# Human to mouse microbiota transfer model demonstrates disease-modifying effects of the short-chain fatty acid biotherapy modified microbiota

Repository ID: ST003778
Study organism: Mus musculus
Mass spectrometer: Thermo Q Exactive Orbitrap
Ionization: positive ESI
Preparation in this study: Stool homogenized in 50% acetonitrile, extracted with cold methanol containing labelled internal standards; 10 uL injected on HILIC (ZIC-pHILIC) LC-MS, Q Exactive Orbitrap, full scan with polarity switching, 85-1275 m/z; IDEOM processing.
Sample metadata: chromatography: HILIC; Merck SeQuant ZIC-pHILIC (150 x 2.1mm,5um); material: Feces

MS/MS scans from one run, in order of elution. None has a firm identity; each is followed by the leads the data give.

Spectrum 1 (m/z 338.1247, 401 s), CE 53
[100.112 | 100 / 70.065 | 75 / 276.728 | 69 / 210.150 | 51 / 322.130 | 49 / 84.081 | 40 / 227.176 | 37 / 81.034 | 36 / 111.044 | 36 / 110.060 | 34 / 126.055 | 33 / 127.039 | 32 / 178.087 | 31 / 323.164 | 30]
Low-mass fragments fit 127.039 C6H7O3+, 126.055 C6H8NO2+, 111.044 C6H7O2+, 110.060 C6H8NO+, 100.112 C6H14N+, 84.081 C5H10N+, 81.034 C5H5O+, 70.065 C4H8N+. Often a marker: 84.081 (lysine or pipecolate immonium), 70.065 (proline immonium); isomers are possible. Formula: undetermined. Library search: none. The spectrum may be mixed.

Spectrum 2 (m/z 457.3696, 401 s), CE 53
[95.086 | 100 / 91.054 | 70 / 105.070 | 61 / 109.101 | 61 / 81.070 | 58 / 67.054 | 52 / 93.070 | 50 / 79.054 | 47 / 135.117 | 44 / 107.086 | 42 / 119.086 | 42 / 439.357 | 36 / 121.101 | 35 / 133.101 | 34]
Low-mass fragments fit 135.117 C10H15+, 133.101 C10H13+, 121.101 C9H13+, 119.086 C9H11+, 109.101 C8H13+, 107.086 C8H11+, 105.070 C8H9+, 95.086 C7H11+, 93.070 C7H9+, 91.054 C7H7+, 81.070 C6H9+, 79.054 C6H7+, 67.054 C5H7+. Often a marker: 91.054 (benzyl or tropylium); isomers are possible. Formula: undetermined. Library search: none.

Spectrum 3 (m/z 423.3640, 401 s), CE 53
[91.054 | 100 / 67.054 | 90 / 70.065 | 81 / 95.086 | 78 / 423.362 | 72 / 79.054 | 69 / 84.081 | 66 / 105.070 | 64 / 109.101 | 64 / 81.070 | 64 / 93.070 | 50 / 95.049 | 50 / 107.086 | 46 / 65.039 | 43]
Low-mass fragments fit 109.101 C8H13+, 107.086 C8H11+, 105.070 C8H9+, 95.086 C7H11+, 95.049 C6H7O+, 93.070 C7H9+, 91.054 C7H7+, 84.081 C5H10N+, 81.070 C6H9+, 79.054 C6H7+, 70.065 C4H8N+, 67.054 C5H7+, 65.039 C5H5+. Often a marker: 91.054 (benzyl or tropylium), 84.081 (lysine or pipecolate immonium), 70.065 (proline immonium); isomers are possible. Formula: undetermined. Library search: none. The spectrum may be mixed.

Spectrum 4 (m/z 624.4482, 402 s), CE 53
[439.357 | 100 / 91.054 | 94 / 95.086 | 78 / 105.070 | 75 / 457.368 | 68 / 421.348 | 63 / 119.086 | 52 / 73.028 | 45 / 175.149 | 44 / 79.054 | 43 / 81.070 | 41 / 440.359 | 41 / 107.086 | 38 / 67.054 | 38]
Tentative composition C35H62NO8+.
Peak formulas, by exact mass: 67.054 C5H7+ | 73.028 C3H5O2+ | 79.054 C6H7+ | 81.070 C6H9+ | 91.054 C7H7+ | 95.086 C7H11+ | 105.070 C8H9+ | 107.086 C8H11+ | 119.086 C9H11+ | 175.149 C13H19+ | 457.368 C30H49O3+ (loss of C5H13NO5)

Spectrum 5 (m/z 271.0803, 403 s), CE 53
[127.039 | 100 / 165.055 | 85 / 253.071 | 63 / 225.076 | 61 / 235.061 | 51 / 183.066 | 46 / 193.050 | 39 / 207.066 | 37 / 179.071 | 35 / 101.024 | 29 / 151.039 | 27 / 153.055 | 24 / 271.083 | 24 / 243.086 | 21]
C12H15O7+; most likely C12H14O7 as [M+H]+. No structure assigned.
Peak formulas, by exact mass: 101.024 C4H5O3+ (loss of C8H10O4) | 127.039 C6H7O3+ (loss of C6H8O4) | 151.039 C8H7O3+ (loss of C4H8O4) | 153.055 C8H9O3+ (loss of C4H6O4) | 165.055 C9H9O3+ (loss of C3H6O4) | 179.071 C10H11O3+ (loss of C2H4O4) | 183.066 C9H11O4+ (loss of C3H4O3) | 193.050 C10H9O4+ (loss of C2H6O3) | 207.066 C11H11O4+ (loss of CH2O2 + H2O) | 225.076 C11H13O5+ (loss of CH2O2) | 235.061 C12H11O5+ (loss of 2 H2O) | 243.086 C11H15O6+ (loss of CO) | 253.071 C12H13O6+ (loss of H2O) | 271.083 C12H15O7+ precursor

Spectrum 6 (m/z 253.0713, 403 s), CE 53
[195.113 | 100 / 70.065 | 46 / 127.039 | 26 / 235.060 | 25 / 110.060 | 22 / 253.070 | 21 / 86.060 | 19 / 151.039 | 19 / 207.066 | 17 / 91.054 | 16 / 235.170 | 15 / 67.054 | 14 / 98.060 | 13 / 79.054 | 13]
Mass differences fit H2O to 235.060, CH2O2 to 207.066. Low-mass fragments fit 127.039 C6H7O3+, 110.060 C6H8NO+, 98.060 C5H8NO+, 91.054 C7H7+, 86.060 C4H8NO+, 79.054 C6H7+, 70.065 C4H8N+, 67.054 C5H7+. Often a marker: 91.054 (benzyl or tropylium), 70.065 (proline immonium); isomers are possible. Formula: undetermined. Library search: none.

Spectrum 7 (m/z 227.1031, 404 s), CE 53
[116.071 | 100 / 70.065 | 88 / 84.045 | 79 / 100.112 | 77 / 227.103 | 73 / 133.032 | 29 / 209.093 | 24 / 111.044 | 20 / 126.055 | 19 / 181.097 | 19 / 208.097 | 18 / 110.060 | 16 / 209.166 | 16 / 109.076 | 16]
C10H15N2O4+; most likely C10H14N2O4 as [M+H]+. No structure assigned. The spectrum may be mixed.
Peak formulas, by exact mass: 70.065 C4H8N+ (loss of C6H7NO4) | 84.045 C4H6NO+ (loss of C6H9NO3) | 109.076 C6H9N2+ (loss of C4H6O4) | 110.060 C6H8NO+ (loss of C4H7NO3) | 111.044 C6H7O2+ (loss of C4H8N2O2) | 116.071 C5H10NO2+ (loss of C5H5NO2) | 126.055 C6H8NO2+ (loss of C4H7NO2) | 181.097 C9H13N2O2+ (loss of CH2O2) | 209.093 C10H13N2O3+ (loss of H2O) | 227.103 C10H15N2O4+ precursor

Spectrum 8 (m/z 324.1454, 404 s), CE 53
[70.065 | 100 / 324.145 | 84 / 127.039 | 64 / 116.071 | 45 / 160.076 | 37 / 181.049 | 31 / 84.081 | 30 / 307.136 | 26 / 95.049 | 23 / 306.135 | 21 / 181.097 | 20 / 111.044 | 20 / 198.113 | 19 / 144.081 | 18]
Tentative composition C16H22NO6+. Another ion of the same compound would help confirm this. The spectrum may be mixed.
Peak formulas, by exact mass: 70.065 C4H8N+ | 84.081 C5H10N+ | 95.049 C6H7O+ | 111.044 C6H7O2+ | 116.071 C5H10NO2+ | 127.039 C6H7O3+ (loss of C10H15NO3) | 144.081 C10H10N+ (loss of C6H12O6) | 160.076 C10H10NO+ (loss of C6H12O5) | 181.049 C9H9O4+ (loss of C7H13NO2) | 198.113 C10H16NO3+ (loss of C6H6O3) | 306.135 C16H20NO5+ (loss of H2O) | 324.145 C16H22NO6+ precursor

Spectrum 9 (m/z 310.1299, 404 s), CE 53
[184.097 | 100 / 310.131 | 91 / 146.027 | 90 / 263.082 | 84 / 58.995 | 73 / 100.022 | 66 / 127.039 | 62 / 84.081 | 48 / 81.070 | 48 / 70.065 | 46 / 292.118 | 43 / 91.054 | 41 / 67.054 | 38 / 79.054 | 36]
Low-mass fragments fit 127.039 C6H7O3+, 91.054 C7H7+, 84.081 C5H10N+, 81.070 C6H9+, 79.054 C6H7+, 70.065 C4H8N+, 67.054 C5H7+. Often a marker: 91.054 (benzyl or tropylium), 84.081 (lysine or pipecolate immonium), 70.065 (proline immonium); isomers are possible. Formula: undetermined. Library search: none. The spectrum may be mixed.

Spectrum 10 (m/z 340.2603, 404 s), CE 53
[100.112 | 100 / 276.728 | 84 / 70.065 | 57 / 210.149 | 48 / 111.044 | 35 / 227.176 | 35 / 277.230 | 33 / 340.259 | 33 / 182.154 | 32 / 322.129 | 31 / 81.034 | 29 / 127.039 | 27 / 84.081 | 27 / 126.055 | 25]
Low-mass fragments fit 127.039 C6H7O3+, 126.055 C6H8NO2+, 111.044 C6H7O2+, 100.112 C6H14N+, 84.081 C5H10N+, 81.034 C5H5O+, 70.065 C4H8N+. Often a marker: 84.081 (lysine or pipecolate immonium), 70.065 (proline immonium); isomers are possible. Formula: undetermined. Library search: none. The spectrum may be mixed.

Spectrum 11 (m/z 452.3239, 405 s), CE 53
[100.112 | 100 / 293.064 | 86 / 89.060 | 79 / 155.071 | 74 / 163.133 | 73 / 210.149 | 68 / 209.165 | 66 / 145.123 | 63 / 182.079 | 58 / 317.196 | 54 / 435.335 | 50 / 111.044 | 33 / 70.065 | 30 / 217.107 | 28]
Low-mass fragments fit 163.133 C8H19O3+, 155.071 C8H11O3+, 145.123 C8H17O2+, 111.044 C6H7O2+, 100.112 C6H14N+, 89.060 C4H9O2+, 70.065 C4H8N+. Often a marker: 89.060 (polyethylene glycol unit), 70.065 (proline immonium); isomers are possible. Formula: undetermined. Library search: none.

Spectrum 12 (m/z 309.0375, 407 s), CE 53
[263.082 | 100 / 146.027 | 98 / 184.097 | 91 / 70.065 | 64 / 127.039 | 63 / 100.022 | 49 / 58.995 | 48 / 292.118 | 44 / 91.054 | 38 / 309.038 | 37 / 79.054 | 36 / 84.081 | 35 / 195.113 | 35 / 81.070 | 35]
Low-mass fragments fit 127.039 C6H7O3+, 91.054 C7H7+, 84.081 C5H10N+, 81.070 C6H9+, 79.054 C6H7+, 70.065 C4H8N+. Often a marker: 91.054 (benzyl or tropylium), 84.081 (lysine or pipecolate immonium), 70.065 (proline immonium); isomers are possible. Formula: undetermined. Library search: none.

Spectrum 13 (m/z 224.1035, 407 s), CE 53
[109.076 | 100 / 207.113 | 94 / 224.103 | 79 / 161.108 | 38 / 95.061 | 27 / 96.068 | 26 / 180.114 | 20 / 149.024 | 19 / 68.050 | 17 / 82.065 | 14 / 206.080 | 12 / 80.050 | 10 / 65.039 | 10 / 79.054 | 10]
Tentatively C=CC(=O)NC(Cc1cncn1C)C(=O)O (C10H13N3O3, [M+H]+).
Peak formulas, by exact mass: 65.039 C5H5+ (loss of C5H9N3O3) | 68.050 C4H6N+ (loss of C6H8N2O3) | 79.054 C6H7+ (loss of C4H7N3O3) | 80.050 C5H6N+ (loss of C5H8N2O3) | 82.065 C5H8N+ (loss of C5H6N2O3) | 95.061 C5H7N2+ (loss of C5H7NO3) | 109.076 C6H9N2+ (loss of C4H5NO3) | 149.024 C8H5O3+ (loss of C2H9N3) | 180.114 C9H14N3O+ (loss of CO2) | 224.103 C10H14N3O3+ precursor
Ranked candidates for C10H13N3O3 [M+H]+: C=CC(=O)NC(Cc1cncn1C)C(=O)O, p=0.66 | something else, p=0.34

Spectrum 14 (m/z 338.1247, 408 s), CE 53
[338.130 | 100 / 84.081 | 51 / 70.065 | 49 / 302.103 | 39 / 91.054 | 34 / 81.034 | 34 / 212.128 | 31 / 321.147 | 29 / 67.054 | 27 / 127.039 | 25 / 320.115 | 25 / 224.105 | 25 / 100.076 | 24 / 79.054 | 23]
Mass differences fit 2 H2O to 302.103. Tentative formulas, best first: C16H20NO7+ (90% of fragment height). If right, neutral C16H19NO7, [M+H]+. Under C16H20NO7+: main product ions: 302.103 C16H16NO5+, 127.039 C6H7O3+, 100.076 C5H10NO+, 91.054 C7H7+, 84.081 C5H10N+, 81.034 C5H5O+, 79.054 C6H7+, 70.065 C4H8N+, 67.054 C5H7+. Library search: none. The spectrum may be mixed.

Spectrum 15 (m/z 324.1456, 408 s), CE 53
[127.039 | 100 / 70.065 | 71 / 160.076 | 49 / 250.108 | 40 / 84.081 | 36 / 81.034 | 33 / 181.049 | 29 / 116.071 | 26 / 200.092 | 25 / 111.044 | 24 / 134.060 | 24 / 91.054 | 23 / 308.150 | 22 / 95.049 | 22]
Tentative composition C16H22NO6+. Another ion of the same compound would help confirm this. The spectrum may be mixed.
Peak formulas, by exact mass: 70.065 C4H8N+ | 81.034 C5H5O+ | 84.081 C5H10N+ | 91.054 C7H7+ | 95.049 C6H7O+ | 111.044 C6H7O2+ | 116.071 C5H10NO2+ | 127.039 C6H7O3+ (loss of C10H15NO3) | 134.060 C8H8NO+ (loss of C8H14O5) | 160.076 C10H10NO+ (loss of C6H12O5) | 200.092 C9H14NO4+ (loss of C7H8O2) | 250.108 C13H16NO4+ (loss of C3H6O2)

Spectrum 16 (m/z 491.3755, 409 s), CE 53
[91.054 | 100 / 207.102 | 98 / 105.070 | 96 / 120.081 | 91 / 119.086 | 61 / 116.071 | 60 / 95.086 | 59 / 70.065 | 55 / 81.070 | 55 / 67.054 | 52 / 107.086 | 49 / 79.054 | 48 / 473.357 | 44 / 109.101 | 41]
Low-mass fragments fit 120.081 C8H10N+, 119.086 C9H11+, 116.071 C5H10NO2+, 109.101 C8H13+, 107.086 C8H11+, 105.070 C8H9+, 95.086 C7H11+, 91.054 C7H7+, 81.070 C6H9+, 79.054 C6H7+, 70.065 C4H8N+, 67.054 C5H7+. Often a marker: 120.081 (phenylalanine immonium), 91.054 (benzyl or tropylium), 70.065 (proline immonium); isomers are possible. Formula: undetermined. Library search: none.

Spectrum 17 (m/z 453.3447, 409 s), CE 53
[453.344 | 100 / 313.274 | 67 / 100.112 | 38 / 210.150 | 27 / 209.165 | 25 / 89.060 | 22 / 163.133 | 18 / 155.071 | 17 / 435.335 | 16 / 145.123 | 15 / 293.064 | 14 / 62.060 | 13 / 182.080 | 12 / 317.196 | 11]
Tentative composition C24H45N4O4+.
Peak formulas, by exact mass: 62.060 C2H8NO+ | 100.112 C6H14N+ | 145.123 C8H17O2+ | 155.071 C8H11O3+ | 163.133 C8H19O3+ | 182.080 C7H10N4O2+• | 209.165 C12H21N2O+ | 210.150 C12H20NO2+ | 313.274 C19H37O3+ (loss of C5H8N4O) | 435.335 C24H43N4O3+ (loss of H2O) | 453.344 C24H45N4O4+ precursor

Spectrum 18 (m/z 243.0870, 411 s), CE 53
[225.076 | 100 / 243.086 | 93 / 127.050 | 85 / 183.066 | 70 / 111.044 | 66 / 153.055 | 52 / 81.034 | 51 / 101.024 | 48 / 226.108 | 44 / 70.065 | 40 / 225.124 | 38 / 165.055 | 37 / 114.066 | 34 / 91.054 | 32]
Mass differences fit H2O to 225.076, C2H4O2 to 183.066, C5H8O4 to 111.044, C6H10O5 to 81.034. Low-mass fragments fit 153.055 C8H9O3+, 127.050 C5H7N2O2+, 114.066 C4H8N3O+, 111.044 C6H7O2+, 101.024 C4H5O3+, 91.054 C7H7+, 81.034 C5H5O+, 70.065 C4H8N+. Often a marker: 91.054 (benzyl or tropylium), 70.065 (proline immonium); isomers are possible. Formula: undetermined. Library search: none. The spectrum may be mixed.

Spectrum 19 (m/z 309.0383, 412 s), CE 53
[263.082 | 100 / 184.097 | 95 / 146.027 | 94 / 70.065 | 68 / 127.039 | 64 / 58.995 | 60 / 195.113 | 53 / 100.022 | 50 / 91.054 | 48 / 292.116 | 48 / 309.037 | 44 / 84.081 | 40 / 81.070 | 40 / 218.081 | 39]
Low-mass fragments fit 127.039 C6H7O3+, 91.054 C7H7+, 84.081 C5H10N+, 81.070 C6H9+, 70.065 C4H8N+. Often a marker: 91.054 (benzyl or tropylium), 84.081 (lysine or pipecolate immonium), 70.065 (proline immonium); isomers are possible. Formula: undetermined. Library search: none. The spectrum may be mixed.

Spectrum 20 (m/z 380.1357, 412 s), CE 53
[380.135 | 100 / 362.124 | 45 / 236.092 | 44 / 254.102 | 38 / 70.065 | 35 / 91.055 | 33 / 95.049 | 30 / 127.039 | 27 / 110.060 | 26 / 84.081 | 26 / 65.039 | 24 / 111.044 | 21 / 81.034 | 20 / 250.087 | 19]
Tentative composition C18H22NO8+.
Peak formulas, by exact mass: 65.039 C5H5+ | 70.065 C4H8N+ | 81.034 C5H5O+ | 84.081 C5H10N+ | 91.055 C7H7+ | 95.049 C6H7O+ | 110.060 C6H8NO+ | 111.044 C6H7O2+ | 127.039 C6H7O3+ | 236.092 C12H14NO4+ (loss of C6H8O4) | 250.087 C16H12NO2+ (loss of C2H10O6) | 254.102 C12H16NO5+ (loss of C6H6O3) | 362.124 C18H20NO7+ (loss of H2O) | 380.135 C18H22NO8+ precursor

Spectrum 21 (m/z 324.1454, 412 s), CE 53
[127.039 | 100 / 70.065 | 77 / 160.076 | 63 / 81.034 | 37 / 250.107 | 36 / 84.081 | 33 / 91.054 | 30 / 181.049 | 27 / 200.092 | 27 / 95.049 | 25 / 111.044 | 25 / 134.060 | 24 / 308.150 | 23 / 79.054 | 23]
Tentative composition C16H22NO6+. Another ion of the same compound would help confirm this. The spectrum may be mixed.
Peak formulas, by exact mass: 70.065 C4H8N+ | 79.054 C6H7+ | 81.034 C5H5O+ | 84.081 C5H10N+ | 91.054 C7H7+ | 95.049 C6H7O+ | 111.044 C6H7O2+ | 127.039 C6H7O3+ (loss of C10H15NO3) | 134.060 C8H8NO+ (loss of C8H14O5) | 160.076 C10H10NO+ (loss of C6H12O5) | 200.092 C9H14NO4+ (loss of C7H8O2) | 250.107 C13H16NO4+ (loss of C3H6O2)

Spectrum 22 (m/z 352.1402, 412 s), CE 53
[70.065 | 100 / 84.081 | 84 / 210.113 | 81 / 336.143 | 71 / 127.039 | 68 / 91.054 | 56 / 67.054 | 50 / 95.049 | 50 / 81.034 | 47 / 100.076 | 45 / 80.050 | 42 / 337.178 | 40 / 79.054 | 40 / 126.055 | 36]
Tentative formulas, best first: C17H22NO7+ (89% of fragment height). Under C17H22NO7+: assigned ions: 210.113 C11H16NO3+, 127.039 C6H7O3+, 95.049 C6H7O+, 91.054 C7H7+, 81.034 C5H5O+, 79.054 C6H7+, 67.054 C5H7+. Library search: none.

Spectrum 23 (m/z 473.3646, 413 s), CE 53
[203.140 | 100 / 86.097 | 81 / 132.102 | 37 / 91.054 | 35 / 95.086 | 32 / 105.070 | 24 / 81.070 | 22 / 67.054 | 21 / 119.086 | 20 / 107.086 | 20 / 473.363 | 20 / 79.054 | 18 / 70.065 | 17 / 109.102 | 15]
Low-mass fragments fit 132.102 C6H14NO2+, 119.086 C9H11+, 109.102 C8H13+, 107.086 C8H11+, 105.070 C8H9+, 95.086 C7H11+, 91.054 C7H7+, 86.097 C5H12N+, 81.070 C6H9+, 79.054 C6H7+, 70.065 C4H8N+, 67.054 C5H7+. Often a marker: 91.054 (benzyl or tropylium), 86.097 (leucine or isoleucine immonium), 70.065 (proline immonium); isomers are possible. Formula: undetermined. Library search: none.

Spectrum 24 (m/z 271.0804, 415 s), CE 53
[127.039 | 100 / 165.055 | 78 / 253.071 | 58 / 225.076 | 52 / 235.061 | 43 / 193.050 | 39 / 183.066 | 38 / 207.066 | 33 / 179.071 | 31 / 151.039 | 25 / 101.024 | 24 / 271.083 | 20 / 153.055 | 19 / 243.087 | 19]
C12H15O7+; most likely C12H14O7 as [M+H]+. No structure assigned.
Peak formulas, by exact mass: 101.024 C4H5O3+ (loss of C8H10O4) | 127.039 C6H7O3+ (loss of C6H8O4) | 151.039 C8H7O3+ (loss of C4H8O4) | 153.055 C8H9O3+ (loss of C4H6O4) | 165.055 C9H9O3+ (loss of C3H6O4) | 179.071 C10H11O3+ (loss of C2H4O4) | 183.066 C9H11O4+ (loss of C3H4O3) | 193.050 C10H9O4+ (loss of C2H6O3) | 207.066 C11H11O4+ (loss of CH2O2 + H2O) | 225.076 C11H13O5+ (loss of CH2O2) | 235.061 C12H11O5+ (loss of 2 H2O) | 243.087 C11H15O6+ (loss of CO) | 253.071 C12H13O6+ (loss of H2O) | 271.083 C12H15O7+ precursor

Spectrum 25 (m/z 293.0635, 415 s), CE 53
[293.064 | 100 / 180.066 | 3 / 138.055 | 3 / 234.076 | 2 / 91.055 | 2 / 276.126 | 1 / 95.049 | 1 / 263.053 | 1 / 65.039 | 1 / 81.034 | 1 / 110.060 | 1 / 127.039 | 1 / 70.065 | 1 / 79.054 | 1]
Mass differences fit CH2O to 263.053. Low-mass fragments fit 138.055 C7H8NO2+, 127.039 C6H7O3+, 110.060 C6H8NO+, 95.049 C6H7O+, 91.055 C7H7+, 81.034 C5H5O+, 79.054 C6H7+, 70.065 C4H8N+, 65.039 C5H5+. Often a marker: 91.055 (benzyl or tropylium), 70.065 (proline immonium); isomers are possible. Formula: undetermined. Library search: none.

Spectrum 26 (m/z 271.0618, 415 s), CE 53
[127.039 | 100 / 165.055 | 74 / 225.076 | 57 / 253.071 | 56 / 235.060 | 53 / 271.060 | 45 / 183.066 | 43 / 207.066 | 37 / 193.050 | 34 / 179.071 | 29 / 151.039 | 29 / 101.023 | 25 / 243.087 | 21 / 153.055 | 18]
Low-mass fragments fit 127.039 C6H7O3+, 101.023 C4H5O3+. Formula: undetermined. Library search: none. The spectrum may be mixed.

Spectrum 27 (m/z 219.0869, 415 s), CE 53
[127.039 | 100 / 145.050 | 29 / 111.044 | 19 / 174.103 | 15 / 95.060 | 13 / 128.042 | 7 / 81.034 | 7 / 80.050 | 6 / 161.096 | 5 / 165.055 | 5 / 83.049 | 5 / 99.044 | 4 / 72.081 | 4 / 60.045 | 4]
C9H15O6+; most likely C9H14O6 as [M+H]+. No structure assigned.
Peak formulas, by exact mass: 81.034 C5H5O+ (loss of C4H10O5) | 83.049 C5H7O+ (loss of C4H8O5) | 99.044 C5H7O2+ (loss of C4H8O4) | 111.044 C6H7O2+ (loss of C3H8O4) | 127.039 C6H7O3+ (loss of C3H8O3) | 145.050 C6H9O4+ (loss of C3H6O2) | 165.055 C9H9O3+ (loss of 3 H2O)

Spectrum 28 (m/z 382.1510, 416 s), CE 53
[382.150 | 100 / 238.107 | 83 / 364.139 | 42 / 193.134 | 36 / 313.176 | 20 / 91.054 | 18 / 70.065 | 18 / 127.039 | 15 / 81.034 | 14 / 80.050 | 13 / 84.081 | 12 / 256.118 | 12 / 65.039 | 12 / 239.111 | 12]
Tentative composition C18H24NO8+.
Peak formulas, by exact mass: 65.039 C5H5+ | 70.065 C4H8N+ | 80.050 C5H6N+ | 81.034 C5H5O+ | 84.081 C5H10N+ | 91.054 C7H7+ | 127.039 C6H7O3+ | 238.107 C12H16NO4+ (loss of C6H8O4) | 256.118 C12H18NO5+ (loss of C6H6O3) | 364.139 C18H22NO7+ (loss of H2O) | 382.150 C18H24NO8+ precursor

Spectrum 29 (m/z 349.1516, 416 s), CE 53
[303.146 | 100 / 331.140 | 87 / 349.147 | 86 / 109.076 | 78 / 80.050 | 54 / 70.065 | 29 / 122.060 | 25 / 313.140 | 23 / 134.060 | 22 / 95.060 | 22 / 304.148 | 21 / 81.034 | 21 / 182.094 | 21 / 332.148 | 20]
Mass differences fit H2O to 331.140, CH2O2 to 303.146. Tentative formulas, best first: C16H21N4O5+ (91% of fragment height). If right, neutral C16H20N4O5, [M+H]+. Under C16H21N4O5+: fragment formulas: 331.140 C16H19N4O4+, 303.146 C15H19N4O3+, 134.060 C8H8NO+, 122.060 C7H8NO+, 109.076 C6H9N2+, 95.060 C5H7N2+, 81.034 C5H5O+, 80.050 C5H6N+, 70.065 C4H8N+. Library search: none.
